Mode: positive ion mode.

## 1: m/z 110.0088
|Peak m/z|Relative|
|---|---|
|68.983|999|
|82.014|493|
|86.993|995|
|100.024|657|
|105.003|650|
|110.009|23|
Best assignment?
Likely magnesium adduct ion: MgC3H4NO2+. Retention time: 14 s.

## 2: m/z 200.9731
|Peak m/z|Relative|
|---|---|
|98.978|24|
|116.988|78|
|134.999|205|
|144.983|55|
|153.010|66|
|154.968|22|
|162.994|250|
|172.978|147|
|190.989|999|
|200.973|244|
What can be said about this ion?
Likely calcium adduct ion: CaC8H3NO3+. Retention time: 14 s.

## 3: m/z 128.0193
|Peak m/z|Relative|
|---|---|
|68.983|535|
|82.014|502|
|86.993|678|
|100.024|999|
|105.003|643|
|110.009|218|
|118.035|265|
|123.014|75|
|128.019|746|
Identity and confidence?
Likely magnesium adduct ion: MgC3H6NO3+. Retention time: 14 s.

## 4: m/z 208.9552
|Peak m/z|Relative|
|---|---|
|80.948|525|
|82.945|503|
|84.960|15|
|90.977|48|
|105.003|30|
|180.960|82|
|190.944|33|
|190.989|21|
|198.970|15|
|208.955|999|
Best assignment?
Reads as inorganic or metal-containing ion. Retention time: 15 s.

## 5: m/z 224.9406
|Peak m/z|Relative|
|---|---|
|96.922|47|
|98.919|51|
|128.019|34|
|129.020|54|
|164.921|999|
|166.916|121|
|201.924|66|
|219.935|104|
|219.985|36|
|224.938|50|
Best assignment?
Reads as inorganic or metal-containing ion. Retention time: 15 s.

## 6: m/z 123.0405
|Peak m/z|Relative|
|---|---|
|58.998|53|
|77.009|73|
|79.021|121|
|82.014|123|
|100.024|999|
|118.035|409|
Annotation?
Likely magnesium adduct ion: MgC4H7N2O+. Retention time: 16 s.

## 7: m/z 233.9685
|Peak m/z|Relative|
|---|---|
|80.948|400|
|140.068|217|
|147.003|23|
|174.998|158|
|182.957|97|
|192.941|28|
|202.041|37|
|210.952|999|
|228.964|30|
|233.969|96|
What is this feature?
Reads as inorganic or metal-containing ion. Retention time: 17 s.

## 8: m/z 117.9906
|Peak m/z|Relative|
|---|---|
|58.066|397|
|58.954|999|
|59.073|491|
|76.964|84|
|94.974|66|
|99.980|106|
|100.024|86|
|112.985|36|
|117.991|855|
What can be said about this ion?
Likely magnesium adduct ion: MgC2H5NOCl+. Retention time: 17 s.

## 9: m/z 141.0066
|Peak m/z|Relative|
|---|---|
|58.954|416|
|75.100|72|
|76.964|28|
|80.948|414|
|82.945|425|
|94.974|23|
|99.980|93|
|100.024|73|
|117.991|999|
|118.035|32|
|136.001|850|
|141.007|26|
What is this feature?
Likely magnesium adduct ion: MgC4H6N2Cl+. Retention time: 18 s.

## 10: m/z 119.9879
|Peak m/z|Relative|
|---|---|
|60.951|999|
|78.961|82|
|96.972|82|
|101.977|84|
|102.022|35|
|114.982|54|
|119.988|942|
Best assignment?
Reads as inorganic or metal-containing ion. Retention time: 18 s.

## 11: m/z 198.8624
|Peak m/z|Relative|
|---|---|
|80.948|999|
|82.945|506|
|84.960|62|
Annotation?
Reads as inorganic or metal-containing ion. Retention time: 21 s.

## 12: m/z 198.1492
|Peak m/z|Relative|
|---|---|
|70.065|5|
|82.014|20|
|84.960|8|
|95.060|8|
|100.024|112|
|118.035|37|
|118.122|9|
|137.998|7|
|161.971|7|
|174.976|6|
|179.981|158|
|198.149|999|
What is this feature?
The ion is C11H20NO2+. This scan alone may not settle the call. Retention time: 24 s.

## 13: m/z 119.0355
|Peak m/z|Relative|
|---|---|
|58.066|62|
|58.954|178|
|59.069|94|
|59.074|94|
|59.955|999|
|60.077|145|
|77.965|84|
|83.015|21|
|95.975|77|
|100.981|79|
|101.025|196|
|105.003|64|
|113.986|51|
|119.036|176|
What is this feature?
Neutral losses: H2O to 101.025. Retention time: 25 s.

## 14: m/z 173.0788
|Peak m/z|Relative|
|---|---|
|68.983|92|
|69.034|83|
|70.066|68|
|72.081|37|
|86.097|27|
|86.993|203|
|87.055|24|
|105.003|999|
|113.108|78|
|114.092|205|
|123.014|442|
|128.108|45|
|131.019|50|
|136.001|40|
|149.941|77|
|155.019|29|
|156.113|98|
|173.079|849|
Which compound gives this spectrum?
Best ion formula, uncertain: C6H14NaO4+. This ion alone may not settle the call. Much of the strong signal is not assigned to this ion. Retention time: 26 s.

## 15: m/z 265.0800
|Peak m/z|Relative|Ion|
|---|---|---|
|70.065|40||
|72.081|42|C4H10N+|
|74.060|28||
|84.081|46|C5H10N+|
|86.097|136|C5H12N+|
|119.019|44||
|130.122|28||
|139.037|67|C5H8NaO3+|
|149.032|995|C5H6N2NaO2+|
|201.123|47||
|203.051|31||
|204.963|43||
|245.047|27||
|251.073|27||
|259.928|47||
|261.123|25||
|265.080|999|C10H14N2NaO5+ (precursor)|
Which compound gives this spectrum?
[M+Na]+ of C10H14N2O5; probably Thymidine, Cc1cn(C2CC(O)C(CO)O2)c(=O)[nH]c1=O or a near isomer. Retention time: 27 s.
Ranked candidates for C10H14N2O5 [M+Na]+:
  Thymidine, Cc1cn(C2CC(O)C(CO)O2)c(=O)[nH]c1=O 0.48
  Cc1cn(C2OCC(O)C2CO)c(=O)nc1O 0.04
  other 0.48

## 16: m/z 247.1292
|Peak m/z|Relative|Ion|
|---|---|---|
|55.055|31||
|72.081|999|C4H10N+ valine immonium|
|84.045|412|C4H6NO+|
|86.097|110|C5H12N+|
|118.086|715|C5H12NO2+ (piece *NC(C(=O)O)C(C)C)|
|130.050|165|C5H8NO3+ (piece *C(=O)CCC(N)C(=O)O)|
|156.102|49|C8H14NO2+ (loss of C2H5NO3)|
|184.097|260|C9H14NO3+ (loss of CH5NO2)|
|230.102|125|C10H16NO5+ (loss of NH3)|
|247.130|133|C10H19N2O5+ (precursor)|
Annotation?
Likely gamma-glutamylvaline, CC(C)C(NC(=O)CCC(N)C(=O)O)C(=O)O (C10H18N2O5, [M+H]+). Class: Carboxylic acids and derivatives. Retention time: 29 s.
Ranked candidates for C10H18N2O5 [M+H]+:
  gamma-glutamylvaline, CC(C)C(NC(=O)CCC(N)C(=O)O)C(=O)O 0.71
  2-amino-5-[[(1S)-1-carboxybutyl]amino]-5-oxopentanoic acid, CCCC(NC(=O)CCC(N)C(=O)O)C(=O)O 0.04
  other 0.25

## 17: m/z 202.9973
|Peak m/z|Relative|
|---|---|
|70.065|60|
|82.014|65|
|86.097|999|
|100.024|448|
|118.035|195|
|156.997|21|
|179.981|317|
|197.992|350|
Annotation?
Not annotated. Retention time: 30 s.

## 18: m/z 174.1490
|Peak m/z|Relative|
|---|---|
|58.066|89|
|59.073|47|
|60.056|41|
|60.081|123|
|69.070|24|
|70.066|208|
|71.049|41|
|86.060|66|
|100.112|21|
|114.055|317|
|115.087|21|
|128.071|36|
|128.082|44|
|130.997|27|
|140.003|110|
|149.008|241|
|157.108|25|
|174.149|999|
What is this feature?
The ion is C9H20NO2+. Retention time: 31 s.

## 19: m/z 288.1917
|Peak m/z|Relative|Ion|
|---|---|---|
|60.056|85||
|70.065|183|C4H8N+|
|72.081|413|C4H10N+|
|86.097|999|C5H12N+|
|112.087|42|C5H10N3+|
|115.087|44|C5H11N2O+|
|116.071|69|C5H10NO2+|
|156.114|77|C7H14N3O+|
|158.092|108|C6H12N3O2+|
|161.974|40||
|175.120|457||
|185.165|549|C10H21N2O+|
|189.123|51|C8H17N2O3+ (loss of C5H9NO)|
|206.971|68||
|213.160|137|C11H21N2O2+ (loss of C2H5NO2)|
|229.155|33||
|253.166|38||
|271.177|90||
Identity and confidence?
[M+H]+ of C13H25N3O4; a weak lead is Ile-Val-Gly, CCC(C)C(N)C(=O)NC(C(=O)NCC(=O)O)C(C)C or something close to it. Class: Polypeptides. Retention time: 35 s.
Ranked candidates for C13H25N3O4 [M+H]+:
  Ile-Val-Gly, CCC(C)C(N)C(=O)NC(C(=O)NCC(=O)O)C(C)C 0.43
  Val-Ile-Gly, CCC(C)C(NC(=O)C(N)C(C)C)C(=O)NCC(=O)O 0.04
  other 0.53

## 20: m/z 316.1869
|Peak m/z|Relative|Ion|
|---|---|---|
|70.065|999|C4H8N+|
|72.081|87|C4H10N+|
|74.060|46|C3H8NO+|
|84.081|101|C5H10N+|
|86.097|311|C5H12N+|
|98.060|36||
|116.071|123|C5H10NO2+|
|126.054|32||
|129.103|61|C6H13N2O+|
|171.113|125|C8H15N2O2+|
|173.128|62|C8H17N2O2+|
|183.149|154|C10H19N2O+|
|185.092|49|C8H13N2O3+|
|203.103|977|C8H15N2O4+|
|211.144|132|C11H19N2O2+|
|215.139|156|C10H19N2O3+|
|296.025|33||
|316.187|174|C14H26N3O5+ (precursor)|
What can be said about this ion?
[M+H]+ of C14H25N3O5; a weak lead is Ile-Pro-Ser, CCC(C)C(N)C(=O)N1CCCC1C(=O)NC(CO)C(=O)O or something close to it. Class: Polypeptides. Retention time: 36 s.

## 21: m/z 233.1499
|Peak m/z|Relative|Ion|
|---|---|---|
|56.050|90|C3H6N+|
|58.066|28||
|74.060|999|C3H8NO+|
|84.045|30||
|86.097|185|C5H12N+|
|101.071|28||
|132.102|237|C6H14NO2+|
|169.134|25||
|187.144|137|C9H19N2O2+ (loss of CH2O2)|
|215.139|43|C10H19N2O3+ (loss of H2O)|
|233.150|100|C10H21N2O4+ (precursor)|
Annotation?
C10H21N2O4+; most likely C10H20N2O4 as [M+H]+. No structure assigned. Retention time: 37 s.
Ranked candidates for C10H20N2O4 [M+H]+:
  Threonylleucine, CC(C)CC(NC(=O)C(N)C(C)O)C(=O)O 0.30
  Thr-Ile, CCC(C)C(NC(=O)C(N)C(C)O)C(=O)O 0.10
  other 0.60

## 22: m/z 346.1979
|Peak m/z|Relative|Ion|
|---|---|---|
|70.066|30||
|72.081|697|C4H10N+|
|86.097|999|C5H12N+|
|129.102|25||
|185.165|813|C10H21N2O+|
|213.160|222|C11H21N2O2+|
|233.113|33||
|247.129|60|C10H19N2O5+ (loss of C5H9NO)|
What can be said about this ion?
[M+H]+ of C15H27N3O6; a weak lead is Leu-Asp-Val, CC(C)CC(N)C(=O)NC(CC(=O)O)C(=O)NC(C(=O)O)C(C)C or something close to it. Retention time: 38 s.

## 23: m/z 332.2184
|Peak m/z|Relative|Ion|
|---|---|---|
|72.081|269|C4H10N+|
|84.045|30||
|84.081|24||
|86.097|999|C5H12N+|
|120.066|21||
|129.102|25||
|185.165|481|C10H21N2O+|
|197.128|22||
|199.181|107|C11H23N2O+|
|201.087|26||
|201.123|29||
|213.160|128|C11H21N2O2+|
|215.139|60|C10H19N2O3+|
|219.134|30||
|243.135|28||
|314.206|23||
What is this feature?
C15H30N3O5+; most likely C15H29N3O5 as [M+H]+. No structure assigned. Retention time: 40 s.
Ranked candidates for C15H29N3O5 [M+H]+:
  Ile-Ile-Ser, CCC(C)C(N)C(=O)NC(C(=O)NC(CO)C(=O)O)C(C)CC 0.09
  Ile-Leu-Ser, CCC(C)C(N)C(=O)NC(CC(C)C)C(=O)NC(CO)C(=O)O 0.08
  Leu-Ile-Ser, CCC(C)C(NC(=O)C(N)CC(C)C)C(=O)NC(CO)C(=O)O 0.07
  Leu-Leu-Ser, CC(C)CC(N)C(=O)NC(CC(C)C)C(=O)NC(CO)C(=O)O 0.05
  other 0.71

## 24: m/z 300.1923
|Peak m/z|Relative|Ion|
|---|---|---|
|70.065|938|C4H8N+|
|72.081|37||
|86.097|330|C5H12N+|
|98.060|25||
|116.071|53|C5H10NO2+|
|183.113|20||
|183.149|248|C10H19N2O+|
|187.108|999|C8H15N2O3+|
|211.144|161|C11H19N2O2+ (loss of C3H7NO2)|
|282.133|22||
|300.193|112|C14H26N3O4+ (precursor)|
What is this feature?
C14H26N3O4+; most likely C14H25N3O4 as [M+H]+. No structure assigned. Retention time: 40 s.
Ranked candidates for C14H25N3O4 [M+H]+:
  Ile-Pro-Ala, CCC(C)C(N)C(=O)N1CCCC1C(=O)NC(C)C(=O)O 0.16
  Leu-Pro-Ala, CC(C)CC(N)C(=O)N1CCCC1C(=O)NC(C)C(=O)O 0.11
  other 0.73

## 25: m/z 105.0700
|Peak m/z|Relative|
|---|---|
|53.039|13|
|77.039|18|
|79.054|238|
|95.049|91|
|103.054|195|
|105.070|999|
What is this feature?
The ion is C8H9+. Retention time: 41 s.

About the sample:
Source given for the study: environmental samples
Mass spectrometer: Q Exactive
Study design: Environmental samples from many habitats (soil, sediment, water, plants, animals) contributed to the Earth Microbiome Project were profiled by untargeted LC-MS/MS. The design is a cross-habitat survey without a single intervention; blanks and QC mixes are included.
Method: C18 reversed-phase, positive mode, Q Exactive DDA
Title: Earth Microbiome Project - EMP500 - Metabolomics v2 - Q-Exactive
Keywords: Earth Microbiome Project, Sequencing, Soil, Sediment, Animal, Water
